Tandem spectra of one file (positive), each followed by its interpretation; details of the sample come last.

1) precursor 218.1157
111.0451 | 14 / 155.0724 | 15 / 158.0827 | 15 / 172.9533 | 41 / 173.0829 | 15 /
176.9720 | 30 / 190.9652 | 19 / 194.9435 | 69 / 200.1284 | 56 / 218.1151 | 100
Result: Composition C11H17NNaO2+; not identified further. This ion alone may not settle the call. Some main peaks are unassigned, so the spectrum may be mixed. RT 2.3 min.

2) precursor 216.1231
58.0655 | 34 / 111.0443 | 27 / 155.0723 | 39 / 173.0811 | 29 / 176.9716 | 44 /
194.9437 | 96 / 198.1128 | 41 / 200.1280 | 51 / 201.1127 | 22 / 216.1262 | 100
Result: Precursor loses H2O to 198.1128. By mass alone: 111.0443 C6H7O2+, 58.0655 C3H8N+. No formula scored well. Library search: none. RT 2.4 min.

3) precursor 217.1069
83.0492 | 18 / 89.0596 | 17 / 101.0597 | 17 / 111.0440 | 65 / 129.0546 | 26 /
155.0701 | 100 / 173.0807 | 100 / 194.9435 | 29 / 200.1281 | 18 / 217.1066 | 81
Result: Tentatively Lactone G (AA-DEG), O=C1CCCCC(=O)OCCOCCO1 (C10H16O5, [M+H]+). (p = 0.62). RT 2.2 min.
Peak assignments: m/z 83.0492 C5H7O+ | m/z 89.0596 C4H9O2+ | m/z 101.0597 C5H9O2+ | m/z 111.0440 C6H7O2+ | m/z 129.0546 C6H9O3+ (C4H8O2 lost) | m/z 155.0701 C8H11O3+ (C2H6O2 lost) | m/z 173.0807 C8H13O4+ (C2H4O lost) | m/z 217.1066 C10H17O5+ precursor
Possible structures for C10H16O5 [M+H]+ (probability): 62% Lactone G (AA-DEG), O=C1CCCCC(=O)OCCOCCO1 | 38% none of these

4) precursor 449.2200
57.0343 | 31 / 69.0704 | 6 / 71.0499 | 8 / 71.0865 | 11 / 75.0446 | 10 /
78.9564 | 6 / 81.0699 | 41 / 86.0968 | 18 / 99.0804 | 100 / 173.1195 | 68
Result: By mass alone: 86.0968 C5H12N+, 81.0699 C6H9+, 75.0446 C3H7O2+, 71.0865 C5H11+, 71.0499 C4H7O+, 69.0704 C5H9+, 57.0343 C3H5O+. No formula scored well. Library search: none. RT 2.3 min.

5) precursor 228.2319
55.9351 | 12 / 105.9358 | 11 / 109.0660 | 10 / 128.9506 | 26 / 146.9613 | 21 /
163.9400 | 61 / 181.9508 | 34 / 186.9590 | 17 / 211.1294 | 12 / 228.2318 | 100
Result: Reads as inorganic or metal-containing ion. (p = 0.80). RT 2.3 min.

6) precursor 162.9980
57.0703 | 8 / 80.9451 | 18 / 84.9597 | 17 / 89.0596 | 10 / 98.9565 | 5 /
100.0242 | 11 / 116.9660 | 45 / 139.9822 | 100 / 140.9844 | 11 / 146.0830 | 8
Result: Reads as inorganic or metal-containing ion. (p = 0.80). RT 2.4 min.

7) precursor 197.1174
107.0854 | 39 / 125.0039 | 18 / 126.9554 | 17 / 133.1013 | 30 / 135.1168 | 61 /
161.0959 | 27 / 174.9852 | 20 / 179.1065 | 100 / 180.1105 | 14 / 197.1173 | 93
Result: Likely Loliolide, CC1(C)CC(O)CC2(C)OC(=O)C=C12 (C11H16O3, [M+H]+). (p = 0.71). RT 2.4 min.
Peak assignments: m/z 107.0854 C8H11+ (C3H6O3 lost) | m/z 133.1013 C10H13+ (CH2O2 + H2O lost) | m/z 135.1168 C10H15+ (CH2O3 lost) | m/z 161.0959 C11H13O+ (2 H2O lost) | m/z 179.1065 C11H15O2+ (H2O lost) | m/z 197.1173 C11H17O3+ precursor
Possible structures for C11H16O3 [M+H]+ (probability): 71% Loliolide, CC1(C)CC(O)CC2(C)OC(=O)C=C12 | 4% 8-hydroxy-5,5-dimethyl-4-oxatricyclo[5.2.1.02,6]decan-3-one, CC1(C)OC(=O)C2C3CC(O)C(C3)C21 | 25% none of these

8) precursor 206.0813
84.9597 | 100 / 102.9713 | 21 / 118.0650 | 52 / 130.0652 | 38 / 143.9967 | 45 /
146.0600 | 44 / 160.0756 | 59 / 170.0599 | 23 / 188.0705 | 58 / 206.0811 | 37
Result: Likely Indolelactic acid, O=C(O)C(O)Cc1c[nH]c2ccccc12 (C11H11NO3, [M+H]+). Class: Indoles and derivatives. (p = 0.84). RT 2.3 min.
Peak assignments: m/z 118.0650 C8H8N+ (*c1c[nH]c2ccccc12) | m/z 130.0652 C9H8N+ indolylmethyl (quinolinium) | m/z 146.0600 C9H8NO+ (C2H4O2 lost) | m/z 160.0756 C10H10NO+ (CH2O2 lost) | m/z 170.0599 C11H8NO+ (2 H2O lost) | m/z 188.0705 C11H10NO2+ (H2O lost) | m/z 206.0811 C11H12NO3+ precursor
Possible structures for C11H11NO3 [M+H]+ (probability): 84% Indolelactic acid, O=C(O)C(O)Cc1c[nH]c2ccccc12 | 5% 2-hydroxy-3-(1H-indol-5-yl)propanoic acid, O=C(O)C(O)Cc1ccc2[nH]ccc2c1 | 11% none of these

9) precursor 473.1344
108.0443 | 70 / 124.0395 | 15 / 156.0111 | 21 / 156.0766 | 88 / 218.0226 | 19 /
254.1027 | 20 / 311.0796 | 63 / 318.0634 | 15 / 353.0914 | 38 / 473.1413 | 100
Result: Precursor loses C6H10O5 to 311.0796. By mass alone: 124.0395 C6H6NO2+. No formula scored well. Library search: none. RT 2.3 min.

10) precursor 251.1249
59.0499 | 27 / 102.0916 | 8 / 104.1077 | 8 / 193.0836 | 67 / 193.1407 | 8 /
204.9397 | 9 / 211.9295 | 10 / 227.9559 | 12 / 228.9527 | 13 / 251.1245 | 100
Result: Best ion formula, uncertain: C12H20NaO4+. RT 2.3 min.

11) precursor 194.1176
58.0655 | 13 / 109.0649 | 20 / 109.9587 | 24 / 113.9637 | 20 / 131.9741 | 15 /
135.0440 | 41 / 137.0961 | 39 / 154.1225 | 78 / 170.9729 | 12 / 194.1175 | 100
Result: Best ion formula, uncertain: C11H16NO2+. (p = 0.70). RT 2.3 min.
Peak assignments: m/z 58.0655 C3H8N+ | m/z 109.0649 C7H9O+ (C4H7NO lost) | m/z 135.0440 C8H7O2+ (C3H9N lost) | m/z 137.0961 C9H13O+ (C2H3NO lost) | m/z 194.1175 C11H16NO2+ precursor
Possible structures for C11H16NO2 [M]+ (probability): 12% (4-carboxyphenyl)methyl-trimethylazanium, C[N+](C)(C)Cc1ccc(C(=O)O)cc1 | 88% none of these

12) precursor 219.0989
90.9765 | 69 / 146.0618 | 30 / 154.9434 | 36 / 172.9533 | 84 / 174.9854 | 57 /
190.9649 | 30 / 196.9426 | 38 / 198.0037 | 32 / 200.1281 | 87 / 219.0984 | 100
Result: Composition C11H16NaO3+; not identified further. This ion alone may not settle the call. Some main peaks are unassigned, so the spectrum may be mixed. RT 2.4 min.

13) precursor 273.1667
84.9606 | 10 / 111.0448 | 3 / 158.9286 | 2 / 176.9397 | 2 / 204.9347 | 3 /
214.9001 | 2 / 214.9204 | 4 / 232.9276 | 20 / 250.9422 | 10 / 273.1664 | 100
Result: Reads as inorganic or metal-containing ion. (p = 0.80). RT 2.4 min.

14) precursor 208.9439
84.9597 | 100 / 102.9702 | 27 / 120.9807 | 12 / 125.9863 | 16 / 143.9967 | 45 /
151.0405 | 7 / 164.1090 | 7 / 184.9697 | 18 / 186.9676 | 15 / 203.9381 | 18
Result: Reads as inorganic or metal-containing ion. (p = 0.80). RT 2.2 min.

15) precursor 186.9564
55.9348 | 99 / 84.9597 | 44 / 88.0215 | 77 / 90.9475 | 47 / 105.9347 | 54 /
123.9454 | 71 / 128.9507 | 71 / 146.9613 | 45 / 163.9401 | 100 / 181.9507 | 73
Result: Reads as inorganic or metal-containing ion. (p = 0.80). RT 2.2 min.

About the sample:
Species: Homo sapiens
Instrument: Q Exactive
Preparation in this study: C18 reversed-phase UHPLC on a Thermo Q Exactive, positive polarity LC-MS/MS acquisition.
Method: C18 RP-UHPLC, positive mode, Q Exactive
Material: blood plasma
Data set: ONR HumanStudy
Tags: Sleep
Accession: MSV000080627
